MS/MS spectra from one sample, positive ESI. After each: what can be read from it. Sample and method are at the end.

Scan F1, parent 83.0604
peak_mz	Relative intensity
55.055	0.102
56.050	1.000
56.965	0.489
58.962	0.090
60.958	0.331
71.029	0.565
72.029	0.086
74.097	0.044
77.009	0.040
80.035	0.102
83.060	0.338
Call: Ion formula C4H7N2+; adduct and structure open. This scan alone may not settle the call. Retention time: 273 s.

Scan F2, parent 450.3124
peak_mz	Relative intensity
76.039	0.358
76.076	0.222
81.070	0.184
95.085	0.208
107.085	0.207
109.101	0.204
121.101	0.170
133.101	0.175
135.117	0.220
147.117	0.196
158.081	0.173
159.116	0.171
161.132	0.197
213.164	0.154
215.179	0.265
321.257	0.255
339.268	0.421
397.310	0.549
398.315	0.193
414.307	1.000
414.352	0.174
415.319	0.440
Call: Low-mass fragments fit 161.132 C12H17+, 159.116 C12H15+, 147.117 C11H15+, 135.117 C10H15+, 133.101 C10H13+, 121.101 C9H13+, 109.101 C8H13+, 107.085 C8H11+, 95.085 C7H11+, 81.070 C6H9+, 76.076 C3H10NO+, 76.039 C2H6NO2+. No confident formula. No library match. Retention time: 273 s.

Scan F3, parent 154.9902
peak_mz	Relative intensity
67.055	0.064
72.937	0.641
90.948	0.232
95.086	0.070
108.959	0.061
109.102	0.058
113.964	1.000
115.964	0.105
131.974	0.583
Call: Reads as inorganic or metal-containing ion. Retention time: 276 s.

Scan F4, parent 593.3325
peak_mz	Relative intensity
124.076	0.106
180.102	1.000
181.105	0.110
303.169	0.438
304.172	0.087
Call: Tentatively Urobilinogen, CCC1=C(C)C(Cc2[nH]c(Cc3[nH]c(CC4NC(=O)C(C)=C4CC)c(C)c3CCC(=O)O)c(CCC(=O)O)c2C)NC1=O (C33H44N4O6, [M+H]+). Likely class: Tetrapyrroles and derivatives. Retention time: 269 s.
Possible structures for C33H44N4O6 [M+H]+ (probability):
- Urobilinogen, CCC1=C(C)C(Cc2[nH]c(Cc3[nH]c(CC4NC(=O)C(C)=C4CC)c(C)c3CCC(=O)O)c(CCC(=O)O)c2C)NC1=O: 0.65
- CCC1=C(C)C(Cc2[nH]c(Cc3[nH]c(CC4NC(=O)C(CC)=C4C)c(C)c3CCC(=O)O)c(CCC(=O)O)c2C)NC1=O: 0.06
- other: 0.29
Annotated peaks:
- 124.076 C7H10NO+
- 180.102 C10H14NO2+
- 303.169 C17H23N2O3+

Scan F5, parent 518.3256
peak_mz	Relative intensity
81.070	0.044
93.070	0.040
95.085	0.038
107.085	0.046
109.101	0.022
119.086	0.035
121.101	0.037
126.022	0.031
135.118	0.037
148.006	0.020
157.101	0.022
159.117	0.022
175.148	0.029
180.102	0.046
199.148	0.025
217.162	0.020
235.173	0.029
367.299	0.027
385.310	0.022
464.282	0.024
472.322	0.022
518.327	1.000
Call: Best ion formula, uncertain: C30H48NO4S+. This scan alone may not settle the call. Retention time: 270 s.
Annotated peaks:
- 81.070 C6H9+
- 93.070 C7H9+
- 95.085 C7H11+
- 107.085 C8H11+
- 109.101 C8H13+
- 119.086 C9H11+
- 121.101 C9H13+
- 126.022 C2H8NO3S+
- 148.006 C4H6NO3S+
- 157.101 C12H13+
- 159.117 C12H15+
- 175.148 C13H19+
- 180.102 C10H14NO2+
- 199.148 C15H19+
- 217.162 C12H25OS+
- 235.173 C12H27O2S+
- 367.299 C26H39O+ loss of C4H9NO3S
- 385.310 C26H41O2+ loss of C4H7NO2S
- 464.282 C26H42NO4S+ loss of C4H6
- 472.322 C29H46NO2S+ loss of CH2O2
- 518.327 C30H48NO4S+ (precursor)

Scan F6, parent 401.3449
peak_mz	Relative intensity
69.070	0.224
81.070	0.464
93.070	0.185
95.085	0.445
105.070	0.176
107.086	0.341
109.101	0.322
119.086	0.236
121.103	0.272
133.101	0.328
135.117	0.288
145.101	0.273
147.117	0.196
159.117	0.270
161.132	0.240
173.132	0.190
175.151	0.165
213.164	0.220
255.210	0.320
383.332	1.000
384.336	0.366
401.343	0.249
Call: Low-mass fragments fit 173.132 C13H17+, 161.132 C12H17+, 159.117 C12H15+, 147.117 C11H15+, 145.101 C11H13+, 135.117 C10H15+, 133.101 C10H13+, 119.086 C9H11+, 109.101 C8H13+, 107.086 C8H11+, 105.070 C8H9+, 95.085 C7H11+, 93.070 C7H9+, 81.070 C6H9+, 69.070 C5H9+. No confident formula. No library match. Retention time: 276 s.

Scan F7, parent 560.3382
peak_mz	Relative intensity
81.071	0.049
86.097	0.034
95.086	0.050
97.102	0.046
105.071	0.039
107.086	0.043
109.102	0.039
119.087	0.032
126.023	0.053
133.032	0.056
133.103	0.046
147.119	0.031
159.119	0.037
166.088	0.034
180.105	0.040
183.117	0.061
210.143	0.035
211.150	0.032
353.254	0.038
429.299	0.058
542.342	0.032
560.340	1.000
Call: Low-mass fragments fit 109.102 C8H13+, 107.086 C8H11+, 105.071 C8H9+, 97.102 C7H13+, 95.086 C7H11+, 86.097 C5H12N+, 81.071 C6H9+. Commonly read as 86.097 (leucine or isoleucine immonium), though other structures fit. No confident formula. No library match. Retention time: 265 s.

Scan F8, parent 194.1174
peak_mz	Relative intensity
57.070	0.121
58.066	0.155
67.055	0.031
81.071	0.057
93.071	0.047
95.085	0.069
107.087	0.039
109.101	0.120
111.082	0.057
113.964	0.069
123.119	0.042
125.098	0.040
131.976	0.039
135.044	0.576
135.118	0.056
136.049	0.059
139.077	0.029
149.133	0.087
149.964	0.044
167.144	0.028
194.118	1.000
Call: Ion C11H16NO2+, likely [M]+ of C11H16NO2; structure open. Retention time: 279 s.
Possible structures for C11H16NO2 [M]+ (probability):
- (4-carboxyphenyl)methyl-trimethylazanium, C[N+](C)(C)Cc1ccc(C(=O)O)cc1: 0.46
- other: 0.54
Annotated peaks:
- 57.070 C4H9+ loss of C7H7NO2
- 58.066 C3H8N+ loss of C8H8O2
- 67.055 C5H7+ loss of C6H9NO2
- 81.071 C6H9+ loss of C5H7NO2
- 93.071 C7H9+ loss of C4H7NO2
- 95.085 C7H11+ loss of C4H5NO2
- 109.101 C8H13+ loss of C3H3NO2
- 111.082 C7H11O+ loss of C4H5NO
- 135.044 C8H7O2+ loss of C3H9N
- 139.077 C8H11O2+ loss of C3H5N
- 194.118 C11H16NO2+ (precursor)

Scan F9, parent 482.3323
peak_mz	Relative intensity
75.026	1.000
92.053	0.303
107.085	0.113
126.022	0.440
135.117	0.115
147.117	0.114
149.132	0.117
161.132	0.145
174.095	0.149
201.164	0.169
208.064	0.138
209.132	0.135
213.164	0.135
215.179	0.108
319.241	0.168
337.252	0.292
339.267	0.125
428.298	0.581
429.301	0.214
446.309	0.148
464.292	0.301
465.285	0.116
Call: Tentatively CSCCNC(=O)CCC(C)C1CCC2C3C(O)CC4CC(O)CCC4(C)C3CC(O)C12C or a related isomer (C27H47NO4S, [M+H]+). Likely class: Steroids and steroid derivatives. This scan alone may not settle the call. Retention time: 271 s.
Possible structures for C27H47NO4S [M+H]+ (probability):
- CSCCNC(=O)CCC(C)C1CCC2C3C(O)CC4CC(O)CCC4(C)C3CC(O)C12C: 0.36
- CSCCNC(=O)CCC(C)C1CCC2C3C(O)C(O)C4CC(O)CCC4(C)C3CCC12C: 0.12
- other: 0.52
Annotated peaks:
- 75.026 C3H7S+
- 92.053 C3H10NS+
- 107.085 C8H11+
- 126.022 C2H8NO3S+
- 135.117 C10H15+
- 147.117 C11H15+
- 149.132 C11H17+
- 161.132 C12H17+
- 174.095 C8H16NOS+
- 201.164 C15H21+
- 208.064 C7H14NO4S+
- 209.132 C16H17+
- 213.164 C16H21+
- 215.179 C16H23+
- 319.241 C24H31+ loss of C3H17NO4S
- 337.252 C24H33O+ loss of C3H15NO3S
- 339.267 C24H35O+ loss of C3H13NO3S
- 428.298 C27H42NOS+ loss of 3 H2O
- 446.309 C27H44NO2S+ loss of 2 H2O

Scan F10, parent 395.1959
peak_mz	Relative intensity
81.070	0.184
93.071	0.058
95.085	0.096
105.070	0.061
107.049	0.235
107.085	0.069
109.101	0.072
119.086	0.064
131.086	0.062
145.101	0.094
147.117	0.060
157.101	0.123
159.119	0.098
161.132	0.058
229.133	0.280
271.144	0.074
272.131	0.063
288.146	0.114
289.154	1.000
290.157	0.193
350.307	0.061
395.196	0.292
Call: Low-mass fragments fit 161.132 C12H17+, 157.101 C12H13+, 147.117 C11H15+, 145.101 C11H13+, 131.086 C10H11+, 119.086 C9H11+, 109.101 C8H13+, 107.085 C8H11+, 105.070 C8H9+, 95.085 C7H11+, 93.071 C7H9+, 81.070 C6H9+. No confident formula. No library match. Retention time: 271 s.

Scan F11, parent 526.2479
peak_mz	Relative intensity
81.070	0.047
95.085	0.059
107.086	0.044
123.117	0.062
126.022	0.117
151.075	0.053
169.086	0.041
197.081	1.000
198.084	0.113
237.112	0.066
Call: Low-mass fragments fit 123.117 C9H15+, 95.085 C7H11+. No confident formula. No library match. Retention time: 277 s.

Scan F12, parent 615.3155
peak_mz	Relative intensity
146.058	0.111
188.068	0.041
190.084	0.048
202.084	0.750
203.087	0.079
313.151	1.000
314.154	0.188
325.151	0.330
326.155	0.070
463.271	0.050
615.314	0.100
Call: Likely Urobilinogen, CCC1=C(C)C(Cc2[nH]c(Cc3[nH]c(CC4NC(=O)C(C)=C4CC)c(C)c3CCC(=O)O)c(CCC(=O)O)c2C)NC1=O (C33H44N4O6, [M+Na]+). Likely class: Tetrapyrroles and derivatives. Retention time: 269 s.
Possible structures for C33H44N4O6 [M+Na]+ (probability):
- Urobilinogen, CCC1=C(C)C(Cc2[nH]c(Cc3[nH]c(CC4NC(=O)C(C)=C4CC)c(C)c3CCC(=O)O)c(CCC(=O)O)c2C)NC1=O: 0.72
- CCC1=C(C)C(Cc2[nH]c(Cc3[nH]c(CC4NC(=O)C(CC)=C4C)c(C)c3CCC(=O)O)c(CCC(=O)O)c2C)NC1=O: 0.08
- other: 0.20
Annotated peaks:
- 146.058 C7H9NNaO+
- 188.068 C9H11NNaO2+
- 190.084 C9H13NNaO2+
- 202.084 C10H13NNaO2+
- 615.314 C33H44N4NaO6+ (precursor)

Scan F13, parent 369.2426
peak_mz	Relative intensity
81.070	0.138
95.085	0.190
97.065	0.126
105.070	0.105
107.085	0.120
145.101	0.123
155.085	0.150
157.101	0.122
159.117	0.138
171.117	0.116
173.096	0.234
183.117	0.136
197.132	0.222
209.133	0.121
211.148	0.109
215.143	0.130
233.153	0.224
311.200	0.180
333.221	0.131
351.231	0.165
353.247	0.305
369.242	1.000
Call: Ion formula C24H33O3+; adduct and structure open. Likely class: Steroids and steroid derivatives. Retention time: 271 s.
Annotated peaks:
- 81.070 C6H9+
- 95.085 C7H11+
- 97.065 C6H9O+
- 105.070 C8H9+
- 107.085 C8H11+
- 145.101 C11H13+
- 155.085 C12H11+
- 157.101 C12H13+
- 159.117 C12H15+
- 171.117 C13H15+ loss of C11H18O3
- 173.096 C12H13O+ loss of C12H20O2
- 183.117 C14H15+ loss of C10H18O3
- 197.132 C15H17+ loss of C9H16O3
- 209.133 C16H17+ loss of C8H16O3
- 211.148 C16H19+ loss of C8H14O3
- 215.143 C15H19O+ loss of C9H14O2
- 233.153 C15H21O2+ loss of C9H12O
- 311.200 C21H27O2+ loss of C3H6O
- 333.221 C24H29O+ loss of 2 H2O
- 351.231 C24H31O2+ loss of H2O
- 369.242 C24H33O3+ (precursor)

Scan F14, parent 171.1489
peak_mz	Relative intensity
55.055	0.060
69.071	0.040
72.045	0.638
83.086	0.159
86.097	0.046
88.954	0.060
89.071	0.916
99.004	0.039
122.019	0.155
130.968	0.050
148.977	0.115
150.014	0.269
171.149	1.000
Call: Tentatively 3-Cyclohexyl-1,1-dimethylurea, CN(C)C(=O)NC1CCCCC1 (C9H18N2O, [M+H]+). Likely class: Organic carbonic acids and derivatives. Retention time: 272 s.
Possible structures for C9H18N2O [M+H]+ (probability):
- 3-Cyclohexyl-1,1-dimethylurea, CN(C)C(=O)NC1CCCCC1: 0.63
- other: 0.37
Annotated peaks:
- 55.055 C4H7+ loss of C5H12N2O
- 69.071 C5H9+ loss of C4H10N2O
- 72.045 C3H6NO+ loss of C6H13N
- 83.086 C6H11+ loss of C3H8N2O
- 86.097 C5H12N+ loss of C4H7NO
- 89.071 C3H9N2O+ loss of C6H10
- 171.149 C9H19N2O+ (precursor)

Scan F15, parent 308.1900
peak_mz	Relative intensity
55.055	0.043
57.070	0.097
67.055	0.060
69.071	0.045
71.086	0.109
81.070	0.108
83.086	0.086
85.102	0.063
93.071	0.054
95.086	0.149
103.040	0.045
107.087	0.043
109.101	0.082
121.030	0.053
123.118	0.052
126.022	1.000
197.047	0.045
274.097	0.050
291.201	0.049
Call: Ion C14H30NO4S+, likely [M+H]+ of C14H29NO4S; structure open. Likely class: Fatty Acyls. Retention time: 270 s.
Possible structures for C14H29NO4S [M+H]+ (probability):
- Tau-C12:0, CCCCCCCCCCCC(=O)NCCS(=O)(=O)O: 0.20
- other: 0.80
Annotated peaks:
- 55.055 C4H7+
- 57.070 C4H9+
- 67.055 C5H7+
- 69.071 C5H9+
- 71.086 C5H11+
- 81.070 C6H9+
- 83.086 C6H11+
- 85.102 C6H13+
- 93.071 C7H9+
- 95.086 C7H11+
- 103.040 C4H7O3+
- 107.087 C8H11+
- 109.101 C8H13+ loss of C6H17NO4S
- 126.022 C2H8NO3S+ loss of C12H22O

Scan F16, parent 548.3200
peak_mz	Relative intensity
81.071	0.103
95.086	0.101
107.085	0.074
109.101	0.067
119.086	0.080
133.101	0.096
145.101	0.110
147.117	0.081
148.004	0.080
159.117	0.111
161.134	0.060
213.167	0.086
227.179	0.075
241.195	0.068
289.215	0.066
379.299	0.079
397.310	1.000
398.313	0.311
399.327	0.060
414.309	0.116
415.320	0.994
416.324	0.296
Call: Ion C27H50NO8S+, likely [M+NH4]+ of C27H46O8S; structure open. Retention time: 275 s.

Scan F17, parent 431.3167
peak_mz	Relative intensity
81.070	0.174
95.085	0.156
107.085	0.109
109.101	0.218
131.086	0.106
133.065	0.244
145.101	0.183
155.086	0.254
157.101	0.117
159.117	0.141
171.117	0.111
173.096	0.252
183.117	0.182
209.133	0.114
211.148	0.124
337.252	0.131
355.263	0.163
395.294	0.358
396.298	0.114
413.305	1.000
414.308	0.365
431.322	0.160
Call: Ion formula C27H43O4+; adduct and structure open. This scan alone may not settle the call. Retention time: 277 s.
Annotated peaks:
- 81.070 C6H9+
- 95.085 C7H11+
- 107.085 C8H11+
- 109.101 C8H13+
- 131.086 C10H11+
- 133.065 C9H9O+
- 145.101 C11H13+
- 155.086 C12H11+
- 157.101 C12H13+
- 159.117 C12H15+
- 171.117 C13H15+
- 173.096 C12H13O+
- 183.117 C14H15+
- 209.133 C16H17+
- 211.148 C16H19+
- 337.252 C24H33O+ loss of C3H10O3
- 355.263 C24H35O2+ loss of C3H8O2
- 395.294 C27H39O2+ loss of 2 H2O
- 413.305 C27H41O3+ loss of H2O

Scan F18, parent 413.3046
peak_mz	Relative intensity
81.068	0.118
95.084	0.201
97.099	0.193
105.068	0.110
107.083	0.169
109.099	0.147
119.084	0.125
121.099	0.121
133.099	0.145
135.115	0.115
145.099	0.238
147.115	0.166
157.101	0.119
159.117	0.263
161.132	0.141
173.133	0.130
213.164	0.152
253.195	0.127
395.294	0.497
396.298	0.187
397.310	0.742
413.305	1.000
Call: Ion formula C27H41O3+; adduct and structure open. This scan alone may not settle the call. Retention time: 268 s.

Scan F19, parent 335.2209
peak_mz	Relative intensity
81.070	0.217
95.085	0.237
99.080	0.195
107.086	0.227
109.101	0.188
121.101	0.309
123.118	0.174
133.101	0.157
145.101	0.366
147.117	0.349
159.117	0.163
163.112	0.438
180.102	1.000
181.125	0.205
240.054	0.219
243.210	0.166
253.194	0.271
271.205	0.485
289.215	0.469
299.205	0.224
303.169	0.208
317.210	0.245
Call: Ion C20H31O4+, likely [M+H]+ of C20H30O4; structure open. Retention time: 274 s.
Possible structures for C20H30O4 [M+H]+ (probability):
- C=CC1(C)CC(O)C2(CCC3C(C)(C(=O)O)CCCC3(C)C2=O)C1: 0.13
- CC1(C(=O)O)CCCC2(C)C3CCC4CC3(CCC12)CC4C(=O)O: 0.06
- CC(C)C1=CC23CCC4C(C)(C(=O)O)CCCC4(C)C2CC1OO3: 0.05
- CC1C(=O)C23CCC4C(C)(C(=O)O)CCCC4(C)C2(O)CCC1C3: 0.04
- Agathic acid, C=C1CCC2C(C)(C(=O)O)CCCC2(C)C1CCC(C)=CC(=O)O: 0.03
- other: 0.69
Annotated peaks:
- 81.070 C6H9+
- 95.085 C7H11+
- 99.080 C6H11O+
- 107.086 C8H11+
- 109.101 C8H13+
- 121.101 C9H13+
- 133.101 C10H13+
- 145.101 C11H13+ loss of C9H18O4
- 147.117 C11H15+ loss of C9H16O4
- 159.117 C12H15+ loss of C8H16O4
- 163.112 C11H15O+ loss of C9H16O3
- 243.210 C18H27+ loss of C2H4O4
- 253.194 C19H25+ loss of CH6O4
- 271.205 C19H27O+ loss of CH2O2 + H2O
- 289.215 C19H29O2+ loss of CH2O2
- 317.210 C20H29O3+ loss of H2O

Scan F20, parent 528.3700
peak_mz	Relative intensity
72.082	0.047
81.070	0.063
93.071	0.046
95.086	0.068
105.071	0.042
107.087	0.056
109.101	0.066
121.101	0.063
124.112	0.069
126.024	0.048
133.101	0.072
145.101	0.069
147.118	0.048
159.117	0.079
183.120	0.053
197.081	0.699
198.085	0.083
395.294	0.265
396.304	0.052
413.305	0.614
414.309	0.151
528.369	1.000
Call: Low-mass fragments fit 159.117 C12H15+, 145.101 C11H13+, 133.101 C10H13+, 124.112 C8H14N+, 121.101 C9H13+, 109.101 C8H13+, 95.086 C7H11+, 93.071 C7H9+, 81.070 C6H9+, 72.082 C4H10N+. No confident formula. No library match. Retention time: 265 s.

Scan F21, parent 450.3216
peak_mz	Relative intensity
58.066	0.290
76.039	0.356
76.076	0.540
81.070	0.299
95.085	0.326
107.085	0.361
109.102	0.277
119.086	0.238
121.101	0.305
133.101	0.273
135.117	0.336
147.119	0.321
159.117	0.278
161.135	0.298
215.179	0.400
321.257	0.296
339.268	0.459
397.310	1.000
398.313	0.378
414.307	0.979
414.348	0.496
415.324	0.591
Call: Ion formula C26H44NO5+; adduct and structure open. Likely class: Steroids and steroid derivatives. Retention time: 274 s.
Annotated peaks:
- 58.066 C3H8N+
- 76.039 C2H6NO2+
- 76.076 C3H10NO+
- 81.070 C6H9+
- 95.085 C7H11+
- 107.085 C8H11+
- 119.086 C9H11+
- 121.101 C9H13+
- 133.101 C10H13+
- 135.117 C10H15+
- 159.117 C12H15+
- 215.179 C16H23+
- 321.257 C24H33+ loss of C2H11NO5
- 339.268 C24H35O+ loss of C2H9NO4

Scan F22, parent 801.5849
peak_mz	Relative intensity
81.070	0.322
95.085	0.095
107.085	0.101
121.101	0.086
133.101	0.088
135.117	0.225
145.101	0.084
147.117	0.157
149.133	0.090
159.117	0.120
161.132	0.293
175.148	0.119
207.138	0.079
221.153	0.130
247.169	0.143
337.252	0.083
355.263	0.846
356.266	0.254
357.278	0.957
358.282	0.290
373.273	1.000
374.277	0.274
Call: Low-mass fragments fit 161.132 C12H17+, 159.117 C12H15+, 149.133 C11H17+, 147.117 C11H15+, 145.101 C11H13+, 135.117 C10H15+, 133.101 C10H13+, 121.101 C9H13+, 107.085 C8H11+, 95.085 C7H11+, 81.070 C6H9+. No confident formula. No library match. Retention time: 272 s.

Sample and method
Sample origin: Mus musculus
MS platform: Q Exactive
Genotype: Ldlr knockout
Treatment: air (control)
Medium: high-fat diet
Time: age 12 weeks
Method: RPLC positive mode Q Exactive
Material: feces
Health: healthy
Study: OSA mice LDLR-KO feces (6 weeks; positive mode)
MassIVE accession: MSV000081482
